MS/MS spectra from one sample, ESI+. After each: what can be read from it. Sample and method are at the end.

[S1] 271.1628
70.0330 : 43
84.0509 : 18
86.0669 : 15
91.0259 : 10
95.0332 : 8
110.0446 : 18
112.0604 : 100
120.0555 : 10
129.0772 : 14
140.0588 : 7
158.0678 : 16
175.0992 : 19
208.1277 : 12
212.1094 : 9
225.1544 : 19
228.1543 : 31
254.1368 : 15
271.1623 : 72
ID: Precursor loses NH3 to 254.1368. Small ions: 120.0555 C6H6N3+. Formula: undetermined. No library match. RT = 2.1 min

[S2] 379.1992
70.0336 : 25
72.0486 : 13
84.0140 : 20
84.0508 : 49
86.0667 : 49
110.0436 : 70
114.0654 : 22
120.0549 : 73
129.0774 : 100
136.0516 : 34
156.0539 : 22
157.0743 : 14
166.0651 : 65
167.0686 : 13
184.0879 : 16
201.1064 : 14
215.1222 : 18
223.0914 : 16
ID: Small ions: 120.0549 C6H6N3+, 114.0654 C4H8N3O+. Formula: undetermined. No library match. RT = 2.5 min

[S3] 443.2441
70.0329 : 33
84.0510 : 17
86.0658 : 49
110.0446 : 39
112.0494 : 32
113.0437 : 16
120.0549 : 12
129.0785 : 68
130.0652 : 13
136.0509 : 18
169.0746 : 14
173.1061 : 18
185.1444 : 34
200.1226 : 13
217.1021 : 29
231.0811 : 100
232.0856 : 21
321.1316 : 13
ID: Small ions: 130.0652 C9H8N+, 120.0549 C6H6N3+. Formula: undetermined. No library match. RT = 2.1 min

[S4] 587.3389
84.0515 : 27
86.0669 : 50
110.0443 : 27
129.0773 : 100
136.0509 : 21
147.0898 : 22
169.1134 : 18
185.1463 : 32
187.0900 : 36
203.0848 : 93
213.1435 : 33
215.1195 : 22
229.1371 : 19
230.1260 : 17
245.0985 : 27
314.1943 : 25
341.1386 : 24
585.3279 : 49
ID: Formula: undetermined. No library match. RT = 2.4 min

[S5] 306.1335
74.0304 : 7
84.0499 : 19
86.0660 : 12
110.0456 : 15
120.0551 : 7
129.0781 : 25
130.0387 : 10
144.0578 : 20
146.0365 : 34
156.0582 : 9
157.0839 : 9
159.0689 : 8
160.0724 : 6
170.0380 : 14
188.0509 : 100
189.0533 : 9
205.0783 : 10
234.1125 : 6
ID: Small ions: 120.0551 C6H6N3+. Formula: undetermined. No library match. RT = 2.0 min

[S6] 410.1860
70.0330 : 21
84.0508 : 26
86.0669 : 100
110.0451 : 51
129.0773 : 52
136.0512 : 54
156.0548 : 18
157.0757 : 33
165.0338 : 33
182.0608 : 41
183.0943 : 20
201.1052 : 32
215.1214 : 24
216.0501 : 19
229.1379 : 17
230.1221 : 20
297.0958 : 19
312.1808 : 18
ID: Precursor loses C6H12O6 to 230.1221. Small ions: 157.0757 C10H9N2+, 156.0548 C9H6N3+. Formula: undetermined. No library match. RT = 2.4 min

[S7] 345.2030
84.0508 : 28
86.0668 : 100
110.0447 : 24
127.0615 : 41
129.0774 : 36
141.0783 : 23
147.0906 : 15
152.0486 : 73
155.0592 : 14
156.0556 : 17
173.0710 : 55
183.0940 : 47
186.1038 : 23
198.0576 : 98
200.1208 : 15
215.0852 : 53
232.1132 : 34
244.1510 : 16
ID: Small ions: 156.0556 C9H6N3+. Formula: undetermined. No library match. RT = 2.4 min

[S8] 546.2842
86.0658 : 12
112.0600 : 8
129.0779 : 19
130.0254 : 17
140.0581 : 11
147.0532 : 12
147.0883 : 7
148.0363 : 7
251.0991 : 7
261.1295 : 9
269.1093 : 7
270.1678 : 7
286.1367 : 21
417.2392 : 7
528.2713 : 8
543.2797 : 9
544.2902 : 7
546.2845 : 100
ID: Precursor loses H2O to 528.2713, C5H7NO3 to 417.2392. Formula: undetermined. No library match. RT = 1.5 min

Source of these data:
Mass spectrometer: impact HD
Preparation in this study: Culture on ISP2 agar 4 days, extracted with 50% MeOH/water, freeze-dried and resuspended; UltiMate 3000 UPLC, Kinetex 1.7 um C18 column, Bruker Maxis Impact Q-TOF, ESI positive.
Sample metadata: method: C18 reversed phase, positive ESI, Q-TOF (impact HD); extract: 50% methanol in water; run type: medium control; medium: ISP2 agar
Dataset: Amycolatopsis sp AA4 - small dataset
Accession: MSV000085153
